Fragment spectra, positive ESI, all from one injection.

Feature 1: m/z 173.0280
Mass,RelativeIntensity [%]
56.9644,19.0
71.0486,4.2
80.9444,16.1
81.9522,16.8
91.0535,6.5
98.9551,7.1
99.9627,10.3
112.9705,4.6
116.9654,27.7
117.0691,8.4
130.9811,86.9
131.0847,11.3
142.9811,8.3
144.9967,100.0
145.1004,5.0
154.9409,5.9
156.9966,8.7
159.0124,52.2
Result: Reads as inorganic or metal-containing ion. Estimated probability 0.80. Retention time: 19.5 min.

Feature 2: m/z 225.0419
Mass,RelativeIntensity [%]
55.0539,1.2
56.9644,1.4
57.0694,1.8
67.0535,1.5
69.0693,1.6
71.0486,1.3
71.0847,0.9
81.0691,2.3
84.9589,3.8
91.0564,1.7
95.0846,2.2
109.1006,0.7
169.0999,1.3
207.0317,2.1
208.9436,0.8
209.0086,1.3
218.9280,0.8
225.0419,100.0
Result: Neutral losses: H2O to 207.0317. By mass alone: 81.0691 C6H9+, 71.0847 C5H11+, 71.0486 C4H7O+, 69.0693 C5H9+, 67.0535 C5H7+, 57.0694 C4H9+, 55.0539 C4H7+. Retention time: 19.6 min.

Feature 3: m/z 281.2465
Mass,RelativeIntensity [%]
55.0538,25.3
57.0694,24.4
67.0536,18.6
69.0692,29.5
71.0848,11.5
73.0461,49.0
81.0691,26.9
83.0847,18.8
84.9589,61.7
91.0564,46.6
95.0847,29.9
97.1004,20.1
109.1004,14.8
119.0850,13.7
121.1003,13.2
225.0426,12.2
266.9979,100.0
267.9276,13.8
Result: Ion formula C18H33O2+; adduct and structure open. Retention time: 19.6 min.

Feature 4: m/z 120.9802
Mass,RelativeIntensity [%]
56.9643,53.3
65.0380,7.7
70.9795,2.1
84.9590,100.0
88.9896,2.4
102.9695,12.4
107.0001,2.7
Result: Likely calcium adduct ion: CaCH5O4+. Estimated probability 0.56. Retention time: 19.6 min.

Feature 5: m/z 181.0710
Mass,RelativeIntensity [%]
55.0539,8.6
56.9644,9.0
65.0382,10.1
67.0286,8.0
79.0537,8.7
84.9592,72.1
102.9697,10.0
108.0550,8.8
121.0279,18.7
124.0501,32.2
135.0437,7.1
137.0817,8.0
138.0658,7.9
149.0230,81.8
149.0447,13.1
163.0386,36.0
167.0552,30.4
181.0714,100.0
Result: C7H9N4O2+; most likely C7H8N4O2 as [M+H]+. No structure assigned. Retention time: 19.6 min.

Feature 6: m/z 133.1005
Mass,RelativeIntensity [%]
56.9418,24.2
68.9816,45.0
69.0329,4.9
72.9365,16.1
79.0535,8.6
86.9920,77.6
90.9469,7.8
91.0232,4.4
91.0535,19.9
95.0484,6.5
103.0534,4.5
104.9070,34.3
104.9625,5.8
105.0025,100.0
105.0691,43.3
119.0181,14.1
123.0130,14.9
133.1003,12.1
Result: Ion formula C10H13+; adduct and structure open. Another ion of the same compound would help confirm this. Some main peaks are unassigned, so the spectrum may be mixed. Retention time: 19.6 min.

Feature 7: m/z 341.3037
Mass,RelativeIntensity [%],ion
55.0537,6.8,C4H7+
57.0330,18.6,C3H5O+
57.0693,64.7,C4H9+
67.0536,8.0,C5H7+
69.0692,8.9,C5H9+
71.0848,41.6,C5H11+
73.0461,12.1,
81.0691,11.2,C6H9+
83.0847,8.9,C6H11+
85.1004,23.5,C6H13+
91.0565,100.0,
95.0847,17.8,C7H11+
97.1003,8.4,C7H13+
105.0721,4.3,
109.1002,9.4,C8H13+
123.1160,4.1,C9H15+
285.2782,3.4,
341.3040,38.4,C21H41O3+ precursor
Result: Ion formula C21H41O3+; adduct and structure open. Likely class: Glycerolipids. Estimated probability 1.00. Retention time: 19.6 min.

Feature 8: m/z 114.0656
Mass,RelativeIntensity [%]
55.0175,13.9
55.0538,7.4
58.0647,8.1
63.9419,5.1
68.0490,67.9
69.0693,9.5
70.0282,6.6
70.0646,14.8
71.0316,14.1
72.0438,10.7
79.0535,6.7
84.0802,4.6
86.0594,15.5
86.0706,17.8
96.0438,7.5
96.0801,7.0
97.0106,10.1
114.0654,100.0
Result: C4H8N3O+; most likely C4H7N3O as [M+H]+. No structure assigned. Retention time: 19.6 min.

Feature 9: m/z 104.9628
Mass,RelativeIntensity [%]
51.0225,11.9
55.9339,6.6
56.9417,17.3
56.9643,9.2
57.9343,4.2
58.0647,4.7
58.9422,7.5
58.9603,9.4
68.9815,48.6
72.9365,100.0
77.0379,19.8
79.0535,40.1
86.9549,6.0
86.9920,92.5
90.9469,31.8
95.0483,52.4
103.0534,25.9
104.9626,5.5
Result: Neutral losses: CH4O to 72.9365. Retention time: 19.6 min.

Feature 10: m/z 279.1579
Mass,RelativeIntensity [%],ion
55.0538,6.1,C4H7+
57.0694,15.7,C4H9+
67.0537,45.1,C5H7+
69.0693,7.9,C5H9+
71.0849,9.4,C5H11+
79.0536,7.6,C6H7+
81.0692,52.0,C6H9+
84.9589,8.7,
93.0692,8.6,C7H9+
95.0848,41.2,C7H11+
107.0848,6.1,C8H11+
109.1003,18.2,C8H13+
121.1005,5.3,C9H13+
123.1160,9.2,C9H15+
135.1158,6.2,C10H15+
137.1313,5.8,C10H17+
149.0223,100.0,C8H5O3+
206.9655,4.9,
Result: C16H23O4+; most likely C16H22O4 as [M+H]+. No structure assigned. Likely class: Benzene and substituted derivatives. Estimated probability 0.98. Retention time: 19.6 min.
Structure candidates for C16H22O4 [M+H]+, most likely first: Dibutyl phthalate, CCCCOC(=O)c1ccccc1C(=O)OCCCC (0.30); Diisobutyl phthalate, CC(C)COC(=O)c1ccccc1C(=O)OCC(C)C (0.06); not listed (0.64)

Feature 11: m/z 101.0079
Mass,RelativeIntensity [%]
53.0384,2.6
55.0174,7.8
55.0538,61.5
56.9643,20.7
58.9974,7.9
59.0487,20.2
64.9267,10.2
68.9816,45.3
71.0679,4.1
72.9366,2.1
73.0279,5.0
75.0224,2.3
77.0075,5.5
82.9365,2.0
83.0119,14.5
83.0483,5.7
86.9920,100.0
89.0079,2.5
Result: Neutral losses: CH4O to 68.9816. Retention time: 19.6 min.

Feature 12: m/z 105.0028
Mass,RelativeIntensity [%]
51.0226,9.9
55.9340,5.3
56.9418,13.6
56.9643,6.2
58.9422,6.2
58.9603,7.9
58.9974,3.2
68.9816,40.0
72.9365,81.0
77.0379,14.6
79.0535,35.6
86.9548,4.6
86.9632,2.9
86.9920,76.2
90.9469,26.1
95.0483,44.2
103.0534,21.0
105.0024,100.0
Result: Neutral losses: H2O to 86.9920, 2 H2O to 68.9816. Retention time: 19.6 min.

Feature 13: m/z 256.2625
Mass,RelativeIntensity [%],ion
55.0538,4.4,C4H7+
56.9646,2.5,
57.0694,23.3,C4H9+
69.0692,6.0,C5H9+
71.0483,2.7,C4H7O+
71.0847,6.9,C5H11+
74.0594,6.0,C3H8NO+
83.0848,3.1,C6H11+
84.9589,13.0,
88.0749,21.9,C4H10NO+
102.0903,11.8,C5H12NO+
102.9692,2.5,
116.1061,4.8,C6H14NO+
169.9323,3.8,
196.9198,3.0,
200.9178,3.0,
214.9296,2.9,
256.2624,100.0,C16H34NO+ precursor
Result: Likely Palmitamide, CCCCCCCCCCCCCCCC(N)=O or a close isomer (C16H33NO, [M+H]+). Likely class: Fatty Acyls. Estimated probability 0.77. Retention time: 19.6 min.
Structure candidates for C16H33NO [M+H]+, most likely first: Palmitamide, CCCCCCCCCCCCCCCC(N)=O (0.33); not listed (0.67)

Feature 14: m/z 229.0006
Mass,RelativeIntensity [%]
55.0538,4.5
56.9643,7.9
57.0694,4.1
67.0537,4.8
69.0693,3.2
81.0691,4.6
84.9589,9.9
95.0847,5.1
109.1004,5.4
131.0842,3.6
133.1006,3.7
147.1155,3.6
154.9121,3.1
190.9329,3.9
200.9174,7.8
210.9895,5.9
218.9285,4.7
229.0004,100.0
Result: Neutral losses: H2O to 210.9895. Retention time: 19.6 min.

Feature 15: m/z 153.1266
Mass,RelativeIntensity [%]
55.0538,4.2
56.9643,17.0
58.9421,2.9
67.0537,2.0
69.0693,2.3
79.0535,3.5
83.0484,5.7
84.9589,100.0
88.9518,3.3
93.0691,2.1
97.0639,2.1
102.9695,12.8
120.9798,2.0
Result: C10H17O+; most likely C10H16O as [M+H]+. No structure assigned. Some main peaks are unassigned, so the spectrum may be mixed. Retention time: 19.6 min.

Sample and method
Organism: Homo sapiens
MS platform: Orbitrap Fusion Lumos
Preparation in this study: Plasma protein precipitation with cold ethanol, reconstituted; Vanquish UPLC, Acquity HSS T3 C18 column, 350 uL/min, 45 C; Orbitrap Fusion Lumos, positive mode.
This injection: extract: cold ethanol protein precipitation; group: suite 3 material B; method: C18 HSS T3, positive mode; material: plasma (NIST RM 8231 suite)
Data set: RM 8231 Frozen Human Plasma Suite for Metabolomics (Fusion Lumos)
